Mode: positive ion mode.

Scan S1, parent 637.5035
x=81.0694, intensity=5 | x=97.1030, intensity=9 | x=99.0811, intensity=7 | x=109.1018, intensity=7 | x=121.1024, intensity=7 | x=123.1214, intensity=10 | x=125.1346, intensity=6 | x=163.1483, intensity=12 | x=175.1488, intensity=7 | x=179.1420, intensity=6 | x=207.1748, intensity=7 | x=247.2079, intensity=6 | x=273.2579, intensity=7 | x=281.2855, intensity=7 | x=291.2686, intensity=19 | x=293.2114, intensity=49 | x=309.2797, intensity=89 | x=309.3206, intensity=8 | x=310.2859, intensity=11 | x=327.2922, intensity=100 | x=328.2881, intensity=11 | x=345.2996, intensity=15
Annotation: Best ion formula, uncertain: C38H69O7+. Observed at 13.9 min.

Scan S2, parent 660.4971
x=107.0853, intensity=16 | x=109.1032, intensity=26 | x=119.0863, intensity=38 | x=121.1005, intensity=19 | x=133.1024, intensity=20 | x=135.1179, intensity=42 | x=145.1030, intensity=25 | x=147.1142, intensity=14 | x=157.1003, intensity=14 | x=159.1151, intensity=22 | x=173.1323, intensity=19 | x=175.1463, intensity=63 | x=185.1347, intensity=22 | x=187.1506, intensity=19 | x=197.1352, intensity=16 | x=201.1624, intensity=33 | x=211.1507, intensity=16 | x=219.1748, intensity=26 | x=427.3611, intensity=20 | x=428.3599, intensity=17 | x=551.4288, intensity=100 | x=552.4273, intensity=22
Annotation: Small ions: 173.1323 C13H17+, 157.1003 C12H13+, 107.0853 C8H11+. No formula scored well. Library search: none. Observed at 13.8 min.

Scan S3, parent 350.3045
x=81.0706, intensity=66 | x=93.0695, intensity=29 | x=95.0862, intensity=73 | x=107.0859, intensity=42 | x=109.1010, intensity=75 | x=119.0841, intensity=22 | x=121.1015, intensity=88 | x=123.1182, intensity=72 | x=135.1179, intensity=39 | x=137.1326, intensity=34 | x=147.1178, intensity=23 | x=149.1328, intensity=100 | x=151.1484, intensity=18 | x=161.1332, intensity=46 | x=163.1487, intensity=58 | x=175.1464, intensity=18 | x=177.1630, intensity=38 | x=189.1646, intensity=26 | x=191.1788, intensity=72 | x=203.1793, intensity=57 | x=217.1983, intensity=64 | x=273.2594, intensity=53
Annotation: Best ion formula, uncertain: C22H40NO2+. This spectrum alone may not be enough to confirm it. Observed at 13.9 min.
Fragment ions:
m/z 203.1793 C15H23+
m/z 191.1788 C14H23+
m/z 177.1630 C13H21+
m/z 163.1487 C12H19+
m/z 151.1484 C11H19+
m/z 137.1326 C10H17+
m/z 109.1010 C8H13+
m/z 107.0859 C8H11+
m/z 95.0862 C7H11+
m/z 93.0695 C7H9+
m/z 81.0706 C6H9+

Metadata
Source: Euphorbia hirta
Instrument: Maxis II q-TOF
Preparation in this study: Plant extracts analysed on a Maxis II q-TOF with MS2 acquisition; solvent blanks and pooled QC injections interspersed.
Title: Various plant parts
